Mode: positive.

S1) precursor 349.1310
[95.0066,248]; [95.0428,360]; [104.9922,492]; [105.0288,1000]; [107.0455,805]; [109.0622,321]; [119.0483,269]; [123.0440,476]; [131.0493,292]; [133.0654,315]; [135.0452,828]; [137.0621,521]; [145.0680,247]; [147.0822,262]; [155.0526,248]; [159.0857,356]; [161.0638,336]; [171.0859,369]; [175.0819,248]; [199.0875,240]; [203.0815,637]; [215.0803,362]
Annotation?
No annotation. Eluted at 186 s.

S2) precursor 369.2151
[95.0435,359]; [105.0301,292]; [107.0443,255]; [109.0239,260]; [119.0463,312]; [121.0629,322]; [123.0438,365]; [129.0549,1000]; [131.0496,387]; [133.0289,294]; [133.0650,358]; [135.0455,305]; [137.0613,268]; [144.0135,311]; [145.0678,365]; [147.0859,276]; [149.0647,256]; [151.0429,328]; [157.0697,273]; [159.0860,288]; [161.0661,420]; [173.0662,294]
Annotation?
Small ions: 129.0549 C6H9O3+. Eluted at 170 s.

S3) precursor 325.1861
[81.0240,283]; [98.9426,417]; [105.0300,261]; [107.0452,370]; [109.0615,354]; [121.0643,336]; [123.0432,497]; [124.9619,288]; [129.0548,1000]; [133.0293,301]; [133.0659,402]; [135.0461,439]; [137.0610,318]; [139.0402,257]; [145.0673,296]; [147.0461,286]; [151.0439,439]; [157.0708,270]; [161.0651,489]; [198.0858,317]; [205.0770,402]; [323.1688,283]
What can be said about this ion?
Small ions: 121.0643 C8H9O+. Eluted at 170 s.

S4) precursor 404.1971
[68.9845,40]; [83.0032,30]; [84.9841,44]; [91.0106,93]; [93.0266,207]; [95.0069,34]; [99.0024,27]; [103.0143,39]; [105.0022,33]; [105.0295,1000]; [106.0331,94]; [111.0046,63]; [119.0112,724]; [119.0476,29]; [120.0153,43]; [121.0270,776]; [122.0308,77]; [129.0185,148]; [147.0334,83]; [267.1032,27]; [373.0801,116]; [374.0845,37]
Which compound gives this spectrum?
Small ions: 129.0185 C5H5O4+. Eluted at 184 s.

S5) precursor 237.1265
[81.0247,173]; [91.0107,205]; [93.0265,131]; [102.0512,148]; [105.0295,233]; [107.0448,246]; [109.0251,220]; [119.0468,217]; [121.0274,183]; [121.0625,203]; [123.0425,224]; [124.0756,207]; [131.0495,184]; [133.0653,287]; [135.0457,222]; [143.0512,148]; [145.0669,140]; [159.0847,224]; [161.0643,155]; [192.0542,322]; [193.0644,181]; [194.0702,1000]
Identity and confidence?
No confident match or formula. Eluted at 168 s.

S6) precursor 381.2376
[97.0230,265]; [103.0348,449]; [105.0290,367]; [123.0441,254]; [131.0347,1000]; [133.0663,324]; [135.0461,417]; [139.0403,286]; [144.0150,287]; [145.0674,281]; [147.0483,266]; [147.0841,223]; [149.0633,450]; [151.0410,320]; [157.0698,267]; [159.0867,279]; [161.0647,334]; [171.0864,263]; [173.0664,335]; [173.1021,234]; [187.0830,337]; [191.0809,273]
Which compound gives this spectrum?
Unknown. Eluted at 166 s.

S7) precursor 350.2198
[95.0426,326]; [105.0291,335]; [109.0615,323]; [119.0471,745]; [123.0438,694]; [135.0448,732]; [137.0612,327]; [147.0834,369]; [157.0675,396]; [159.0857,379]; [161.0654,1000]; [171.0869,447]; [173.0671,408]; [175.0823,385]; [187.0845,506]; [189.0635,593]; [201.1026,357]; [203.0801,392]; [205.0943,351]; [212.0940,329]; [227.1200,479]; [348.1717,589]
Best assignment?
No annotation. Eluted at 174 s.

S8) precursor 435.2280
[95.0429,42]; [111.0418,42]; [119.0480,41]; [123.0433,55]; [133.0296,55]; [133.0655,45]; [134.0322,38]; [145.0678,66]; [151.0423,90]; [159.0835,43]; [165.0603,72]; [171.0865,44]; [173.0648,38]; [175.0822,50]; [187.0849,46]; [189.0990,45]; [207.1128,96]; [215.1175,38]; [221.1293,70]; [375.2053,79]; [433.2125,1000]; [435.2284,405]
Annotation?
Tentative formulas, best first: C18H35N4O6S+ 0.12. Eluted at 186 s.

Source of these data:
Organism or sample type: Pseudo-nitzschia multistriata
MS platform: impact HD
Study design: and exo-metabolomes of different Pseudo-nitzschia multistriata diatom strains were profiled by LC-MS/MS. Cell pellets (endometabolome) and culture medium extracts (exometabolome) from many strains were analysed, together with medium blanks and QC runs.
Material: culture supernatant (exometabolome)
Extract: methanol; C18 solid phase extraction
Project: Pseudo-nitzschia multistriata
Keywords: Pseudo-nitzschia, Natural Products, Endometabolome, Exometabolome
